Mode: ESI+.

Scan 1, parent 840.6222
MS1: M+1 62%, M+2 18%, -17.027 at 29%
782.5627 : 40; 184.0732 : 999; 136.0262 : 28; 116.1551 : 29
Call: Tentative composition C46H87N3O8P+. Another ion of the same compound would help confirm this. RT = 10.4 min CE 30.
Fragment ions: 184.0732 = C5H15NO4P+

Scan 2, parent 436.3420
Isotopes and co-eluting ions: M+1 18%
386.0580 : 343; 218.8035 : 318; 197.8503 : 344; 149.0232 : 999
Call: Tentative composition C26H46NO4+. Much of the strong signal is not assigned to this ion. RT = 10.4 min CE 30.

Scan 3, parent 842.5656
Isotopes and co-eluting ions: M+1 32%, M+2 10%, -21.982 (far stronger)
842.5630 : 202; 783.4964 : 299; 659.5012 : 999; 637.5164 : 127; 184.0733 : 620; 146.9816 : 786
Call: Likely formula C47H82NO8P ([M+Na]+, ion C47H82NNaO8P+). This scan alone may not settle the call. RT = 10.4 min CE 30.
Fragment ions: 842.5630 = C47H82NNaO8P+ (precursor); 146.9816 = C2H5NaO4P+

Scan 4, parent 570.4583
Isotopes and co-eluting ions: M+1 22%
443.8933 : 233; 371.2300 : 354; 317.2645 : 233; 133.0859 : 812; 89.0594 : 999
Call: Likely formula C29H60O9 ([M+NH4]+, ion C29H64NO9+). Likely class: Organooxygen compounds. This scan alone may not settle the call. RT = 10.4 min CE 30.
Candidates for C29H60O9 [M+NH4]+, with the chance of each: CCCCCCCCCCCCCOCCOCCOCCOCCOCCOCCOCCOCCO, p=29%; CC(C)CCCCCCCCCCOCCOCCOCCOCCOCCOCCOCCOCCO, p=4%; CCCCCCCCCCCCOCC(C)OCCOCCOCCOCCOCCOCCOCCO, p=3%; something else, p=64%
Fragment ions: 133.0859 = C6H13O3+; 89.0594 = C4H9O2+

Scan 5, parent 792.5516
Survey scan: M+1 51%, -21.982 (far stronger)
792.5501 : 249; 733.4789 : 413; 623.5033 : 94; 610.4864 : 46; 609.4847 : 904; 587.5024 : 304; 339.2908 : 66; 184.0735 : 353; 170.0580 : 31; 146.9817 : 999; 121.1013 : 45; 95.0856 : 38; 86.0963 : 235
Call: Tentative composition C43H80NNaO8P+. RT = 10.4 min CE 30.
Fragment ions: 792.5501 = C43H80NNaO8P+ (precursor); 623.5033 = C41H67O4+ (loss of C2H13NNaO4P); 587.5024 = C38H67O4+; 146.9817 = C2H5NaO4P+; 121.1013 = C9H13+; 86.0963 = C5H12N+

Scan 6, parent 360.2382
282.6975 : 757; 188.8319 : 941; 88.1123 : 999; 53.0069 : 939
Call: Tentative composition C18H34NO6+. This scan alone may not settle the call. Much of the strong signal is not assigned to this ion. The spectrum may be mixed. RT = 10.4 min CE 30.

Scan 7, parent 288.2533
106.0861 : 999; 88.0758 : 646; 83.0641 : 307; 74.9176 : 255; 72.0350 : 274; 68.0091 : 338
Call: Tentatively Lauryl diethanolamide, CCCCCCCCCCCC(=O)N(CCO)CCO or a related isomer (C16H33NO3, [M+H]+). The spectrum may be mixed. RT = 10.4 min CE 30.
Candidates for C16H33NO3 [M+H]+, with the chance of each: Lauryl diethanolamide, CCCCCCCCCCCC(=O)N(CCO)CCO, p=56%; something else, p=44%
Fragment ions: 106.0861 = C4H12NO2+ (loss of C12H22O); 88.0758 = C4H10NO+

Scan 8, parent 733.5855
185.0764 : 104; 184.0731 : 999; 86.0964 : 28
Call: Tentatively the lipid SM 35:1;O3 (C40H81N2O7P, [M+H]+). The spectrum may be mixed. RT = 10.4 min CE 30.
Fragment ions: 184.0731 = C5H15NO4P+

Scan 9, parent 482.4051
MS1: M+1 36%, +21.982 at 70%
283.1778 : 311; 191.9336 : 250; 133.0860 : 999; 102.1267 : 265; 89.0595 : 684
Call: Composition C25H56NO7+; not identified further. This scan alone may not settle the call. RT = 10.4 min CE 30.

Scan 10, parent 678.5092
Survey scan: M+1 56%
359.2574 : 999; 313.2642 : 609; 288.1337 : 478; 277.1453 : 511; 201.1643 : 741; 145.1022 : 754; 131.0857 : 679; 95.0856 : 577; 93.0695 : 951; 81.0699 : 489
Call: Composition C43H68NO5+; not identified further. Likely class: Glycerolipids. This scan alone may not settle the call. RT = 10.4 min CE 30.
Fragment ions: 359.2574 = C23H35O3+; 277.1453 = C19H19NO+•; 201.1643 = C15H21+; 131.0857 = C10H11+; 95.0856 = C7H11+; 93.0695 = C7H9+; 81.0699 = C6H9+

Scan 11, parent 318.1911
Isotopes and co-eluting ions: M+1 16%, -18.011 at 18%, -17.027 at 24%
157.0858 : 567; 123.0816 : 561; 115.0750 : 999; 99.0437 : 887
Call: Tentative composition C15H28NO6+. RT = 10.4 min CE 30.
Fragment ions: 157.0858 = C8H13O3+ (loss of C7H15NO3); 115.0750 = C6H11O2+; 99.0437 = C5H7O2+

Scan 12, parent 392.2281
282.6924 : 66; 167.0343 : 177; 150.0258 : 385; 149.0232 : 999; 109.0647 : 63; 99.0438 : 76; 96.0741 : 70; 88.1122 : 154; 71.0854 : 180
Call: Tentatively CCC=CCC1C(CC(=O)O)CCC1OC1OC(CO)C(O)C(O)C1O or a related isomer (C18H30O8, [M+NH4]+). This spectrum alone may not be enough to confirm it. The spectrum may be mixed. RT = 10.4 min CE 30.
Candidates for C18H30O8 [M+NH4]+, with the chance of each: CCC=CCC1C(CC(=O)O)CCC1OC1OC(CO)C(O)C(O)C1O, p=27%; CCC=CCC1CCC(OC2OC(CO)C(O)C(O)C2O)C1CC(=O)O, p=4%; something else, p=69%
Fragment ions: 167.0343 = C8H7O4+; 149.0232 = C8H5O3+; 109.0647 = C7H9O+; 99.0438 = C5H7O2+; 71.0854 = C5H11+

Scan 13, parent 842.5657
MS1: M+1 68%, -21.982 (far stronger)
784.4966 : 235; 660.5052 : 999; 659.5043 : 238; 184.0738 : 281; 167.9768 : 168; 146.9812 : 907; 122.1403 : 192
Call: Likely formula C47H82NO8P ([M+Na]+, ion C47H82NNaO8P+). This scan alone may not settle the call. RT = 10.4 min CE 30.
Fragment ions: 146.9812 = C2H5NaO4P+

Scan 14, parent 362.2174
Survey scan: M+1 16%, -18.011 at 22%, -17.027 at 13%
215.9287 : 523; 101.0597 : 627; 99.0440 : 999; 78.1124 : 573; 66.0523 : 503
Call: Tentative composition C17H32NO7+. This scan alone may not settle the call. RT = 10.4 min CE 30.
Candidates for C17H28O7 [M+NH4]+, with the chance of each: [6-oxo-6-(2-prop-2-enoyloxyethoxy)hexyl] 6-hydroxyhexanoate, C=CC(=O)OCCOC(=O)CCCCCOC(=O)CCCCCO, p=28%; something else, p=72%
Fragment ions: 101.0597 = C5H9O2+; 99.0440 = C5H7O2+

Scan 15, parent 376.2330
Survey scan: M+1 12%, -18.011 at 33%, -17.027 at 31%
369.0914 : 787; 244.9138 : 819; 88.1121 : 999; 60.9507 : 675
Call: Tentative composition C18H34NO7+. This scan alone may not settle the call. Much of the strong signal is not assigned to this ion. RT = 10.4 min CE 30.

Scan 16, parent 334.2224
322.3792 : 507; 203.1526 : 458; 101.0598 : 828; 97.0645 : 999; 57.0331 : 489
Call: Tentative composition C16H32NO6+. The spectrum may be mixed. RT = 10.4 min CE 30.
Fragment ions: 101.0598 = C5H9O2+; 97.0645 = C6H9O+; 57.0331 = C3H5O+

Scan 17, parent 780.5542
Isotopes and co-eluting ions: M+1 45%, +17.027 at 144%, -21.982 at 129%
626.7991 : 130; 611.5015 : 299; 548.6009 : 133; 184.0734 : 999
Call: Likely formula C44H78NO8P ([M+H]+, ion C44H79NO8P+). RT = 10.5 min CE 30.
Fragment ions: 184.0734 = C5H15NO4P+

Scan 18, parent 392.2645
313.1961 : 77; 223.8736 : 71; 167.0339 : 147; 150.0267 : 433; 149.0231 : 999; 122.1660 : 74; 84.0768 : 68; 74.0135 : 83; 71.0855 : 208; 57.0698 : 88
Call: Small ions: 71.0855 C5H11+, 57.0698 C4H9+. The spectrum may be mixed. RT = 10.5 min CE 30.

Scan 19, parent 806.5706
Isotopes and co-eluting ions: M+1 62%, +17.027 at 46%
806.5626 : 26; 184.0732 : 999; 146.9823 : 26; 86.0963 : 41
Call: Probably PC 38:6, C46H80NO8P, as [M+H]+. RT = 10.5 min CE 30.
Fragment ions: 806.5626 = C46H81NO8P+ (precursor); 184.0732 = C5H15NO4P+; 86.0963 = C5H12N+

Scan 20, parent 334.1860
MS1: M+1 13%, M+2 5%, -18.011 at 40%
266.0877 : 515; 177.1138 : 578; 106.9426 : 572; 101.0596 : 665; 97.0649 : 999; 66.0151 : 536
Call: Composition C15H28NO7+; not identified further. This scan alone may not settle the call. RT = 10.5 min CE 30.
Fragment ions: 177.1138 = C11H15NO+•; 101.0596 = C5H9O2+; 97.0649 = C6H9O+

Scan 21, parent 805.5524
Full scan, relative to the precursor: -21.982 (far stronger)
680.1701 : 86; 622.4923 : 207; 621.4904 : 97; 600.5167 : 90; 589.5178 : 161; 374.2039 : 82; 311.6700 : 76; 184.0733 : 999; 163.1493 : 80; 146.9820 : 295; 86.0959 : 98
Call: Tentative composition C44H80NNaO8P+. The selected precursor is its M+1 isotope peak. RT = 10.5 min CE 30.

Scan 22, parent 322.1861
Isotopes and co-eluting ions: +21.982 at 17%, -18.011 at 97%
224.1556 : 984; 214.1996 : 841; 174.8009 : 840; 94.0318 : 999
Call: Composition C14H28NO7+; not identified further. This scan alone may not settle the call. Much of the strong signal is not assigned to this ion. RT = 10.5 min CE 30.

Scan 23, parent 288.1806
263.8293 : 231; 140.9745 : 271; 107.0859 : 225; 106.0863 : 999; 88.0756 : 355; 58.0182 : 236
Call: Composition C14H26NO5+; not identified further. This scan alone may not settle the call. The spectrum may be mixed. RT = 10.5 min CE 30.
Fragment ions: 107.0859 = C8H11+ (loss of C6H15NO5); 106.0863 = C4H12NO2+ (loss of C10H14O3); 88.0756 = C4H10NO+

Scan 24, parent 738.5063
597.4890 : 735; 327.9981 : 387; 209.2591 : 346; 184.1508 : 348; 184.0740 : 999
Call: Tentative composition C41H73NO8P+. RT = 10.5 min CE 30.

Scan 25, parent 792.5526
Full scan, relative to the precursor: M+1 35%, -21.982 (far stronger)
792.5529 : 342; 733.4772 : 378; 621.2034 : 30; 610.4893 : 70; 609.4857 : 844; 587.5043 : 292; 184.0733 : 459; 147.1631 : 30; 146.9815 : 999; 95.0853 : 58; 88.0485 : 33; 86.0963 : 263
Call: Tentative composition C43H80NNaO8P+. RT = 10.5 min CE 30.
Fragment ions: 792.5529 = C43H80NNaO8P+ (precursor); 733.4772 = C40H71NaO8P+ (loss of C3H9N); 146.9815 = C2H5NaO4P+; 95.0853 = C7H11+; 86.0963 = C5H12N+

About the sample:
MS platform: Thermo Orbitrap ID-X Tribrid
Sample metadata: method: positive mode lipidomics, C18; run type: pooled QC; material: Worms; chromatography: Reversed phase; Thermo Accucore Vanquish C18+ UHPLC (100 x 2.1mm, 1.5um)
Dataset: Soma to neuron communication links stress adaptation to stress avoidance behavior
